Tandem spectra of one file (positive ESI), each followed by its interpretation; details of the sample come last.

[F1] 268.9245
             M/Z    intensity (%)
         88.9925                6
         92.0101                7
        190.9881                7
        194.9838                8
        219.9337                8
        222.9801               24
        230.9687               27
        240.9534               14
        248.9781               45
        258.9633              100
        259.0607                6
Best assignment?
Reads as inorganic or metal-containing ion. Estimated probability 0.65. Retention 1.7 min.

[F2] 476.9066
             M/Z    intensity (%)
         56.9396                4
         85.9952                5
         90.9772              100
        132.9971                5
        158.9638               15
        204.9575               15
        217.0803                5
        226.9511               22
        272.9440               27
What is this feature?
Reads as inorganic or metal-containing ion. Estimated probability 0.80. Retention 1.7 min.

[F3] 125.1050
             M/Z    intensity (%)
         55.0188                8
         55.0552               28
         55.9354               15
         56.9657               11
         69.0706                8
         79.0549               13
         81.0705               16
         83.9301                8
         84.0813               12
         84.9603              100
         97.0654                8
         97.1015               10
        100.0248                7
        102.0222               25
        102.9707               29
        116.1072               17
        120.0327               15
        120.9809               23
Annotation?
Unassigned. Retention 1.7 min.

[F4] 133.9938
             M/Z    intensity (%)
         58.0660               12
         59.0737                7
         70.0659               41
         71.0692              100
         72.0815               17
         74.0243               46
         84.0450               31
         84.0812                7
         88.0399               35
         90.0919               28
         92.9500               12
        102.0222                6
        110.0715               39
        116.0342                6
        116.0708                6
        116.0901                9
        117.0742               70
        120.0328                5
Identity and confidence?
Unknown. Retention 1.7 min.

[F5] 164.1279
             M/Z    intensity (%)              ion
         62.9825               12
         84.0450               17 C4H6NO+ loss of C3H12O2
         84.0814               14 C5H10N+ loss of C2H8O3
         86.0970              100 C5H12N+ loss of C2H6O3
         92.0136                6
        129.1024                7
        130.0868                7 C6H12NO2+ loss of CH6O
        147.1128                4
Identity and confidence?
C7H18NO3+; most likely C7H17NO3 as [M+H]+. No structure assigned. Estimated probability 0.89. Retention 1.7 min.

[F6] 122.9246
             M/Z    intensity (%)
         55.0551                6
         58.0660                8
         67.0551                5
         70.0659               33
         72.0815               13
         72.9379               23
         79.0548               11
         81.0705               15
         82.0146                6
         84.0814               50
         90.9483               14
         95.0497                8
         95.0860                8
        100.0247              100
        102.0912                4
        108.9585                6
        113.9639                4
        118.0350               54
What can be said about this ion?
Unknown. Retention 1.7 min.

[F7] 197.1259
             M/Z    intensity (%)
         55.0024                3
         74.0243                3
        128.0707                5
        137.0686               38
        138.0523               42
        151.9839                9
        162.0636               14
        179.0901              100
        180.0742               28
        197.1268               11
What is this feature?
Composition C8H18N2NaO2+; not identified further. This ion alone may not settle the call. Retention 1.7 min.

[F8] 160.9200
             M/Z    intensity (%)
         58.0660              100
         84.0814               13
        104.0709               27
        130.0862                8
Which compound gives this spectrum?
Unknown. Retention 1.7 min.

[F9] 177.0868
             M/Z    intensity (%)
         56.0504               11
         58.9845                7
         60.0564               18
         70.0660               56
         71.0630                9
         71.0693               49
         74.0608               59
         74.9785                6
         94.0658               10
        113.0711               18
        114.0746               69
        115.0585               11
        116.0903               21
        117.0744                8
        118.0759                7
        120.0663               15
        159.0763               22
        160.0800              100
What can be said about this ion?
Composition C6H13N2O4+; not identified further. Retention 1.7 min.

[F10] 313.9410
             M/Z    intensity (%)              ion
         92.0113                8      C3H3NNaO+
        110.0710                9
        120.0031               44
        134.0192                9
        164.9297               33
        180.9037              100
        186.9117                7
        245.9498                9
        311.0462                7
Best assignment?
Tentative composition C8H7NNaO5P2S+. Estimated probability 0.50. Retention 1.7 min.

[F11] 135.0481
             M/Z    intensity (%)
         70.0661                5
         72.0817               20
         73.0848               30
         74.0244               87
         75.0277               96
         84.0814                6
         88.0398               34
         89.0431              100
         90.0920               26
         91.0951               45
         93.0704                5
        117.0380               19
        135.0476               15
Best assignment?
Composition C4H8NO4+; not identified further. What was isolated is the M+1 isotope of that ion. Retention 1.7 min.

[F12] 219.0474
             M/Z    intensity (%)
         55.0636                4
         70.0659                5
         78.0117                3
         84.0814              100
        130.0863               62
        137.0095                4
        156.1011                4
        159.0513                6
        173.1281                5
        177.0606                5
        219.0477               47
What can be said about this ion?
Not annotated. Retention 1.7 min.

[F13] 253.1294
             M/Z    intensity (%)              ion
         72.0816               17        C4H10N+
         84.0812                5        C5H10N+
         87.9444                4
         92.0125                4
        110.0716               71        C5H8N3+
        111.0750                7
        134.0271                4
        156.0766              100 C6H10N3O2+ loss of C5H7NO
        166.0614                5 C7H8N3O2+ loss of C4H9NO
        237.1349               10
What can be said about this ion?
Tentatively Histidylproline, NC(Cc1c[nH]cn1)C(=O)N1CCCC1C(=O)O or a related isomer (C11H16N4O3, [M+H]+). This scan alone may not settle the call. Estimated probability 0.58. Retention 1.8 min.
Possible structures for C11H16N4O3 [M+H]+ (probability): 44% Histidylproline, NC(Cc1c[nH]cn1)C(=O)N1CCCC1C(=O)O; 3% Pro-His, O=C(O)C(Cc1cnc[nH]1)NC(=O)C1CCCN1; 53% other

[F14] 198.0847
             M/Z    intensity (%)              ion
         92.0476                1
         95.0608                2        C5H7N2+
        137.0683                2 C5H10N2NaO+ loss of CH3NO2
        138.0524               35 C5H9NNaO2+ loss of CH4N2O
        153.0633               45 C5H10N2NaO2+ loss of CH3NO
        154.1341                1
        155.0790               14 C5H12N2NaO2+ loss of HNCO
        164.0318                1
        180.0746                2 C6H11N3NaO2+ loss of H2O
        181.0581               28 C6H10N2NaO3+ loss of NH3
        198.0847              100 C6H13N3NaO3+ (precursor)
What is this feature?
Likely Citrulline, NC(=O)NCCCC(N)C(=O)O (C6H13N3O3, [M+Na]+). Estimated probability 0.89. Retention 1.8 min.
Possible structures for C6H13N3O3 [M+Na]+ (probability): 89% Citrulline, NC(=O)NCCCC(N)C(=O)O; 11% other

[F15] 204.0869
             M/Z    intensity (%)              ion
         75.0561                9
         76.0400               26       C2H6NO2+
         83.0610               22
         84.0450              100        C4H6NO+
         84.0814                9        C5H10N+
         87.0559                7
         96.0449                8        C5H6NO+
        101.0714               11
        124.0394               20 C6H6NO2+ loss of C2H8O3
        126.0550               21 C6H8NO2+ loss of C2H6O3
        130.0498               43 C5H8NO3+ loss of C3H6O2
        133.0608                9
        138.0548               47 C7H8NO2+ loss of CH6O3
        144.0659               14 C6H10NO3+ loss of C2H4O2
        169.0610                9
        170.0446               54 C7H8NO4+ loss of CH6O
        186.0874               67
        187.0713               69
What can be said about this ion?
C8H14NO5+; most likely C8H13NO5 as [M+H]+. No structure assigned. Estimated probability 0.75. Retention 1.8 min.

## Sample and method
Acquired on: Q Exactive
Sample: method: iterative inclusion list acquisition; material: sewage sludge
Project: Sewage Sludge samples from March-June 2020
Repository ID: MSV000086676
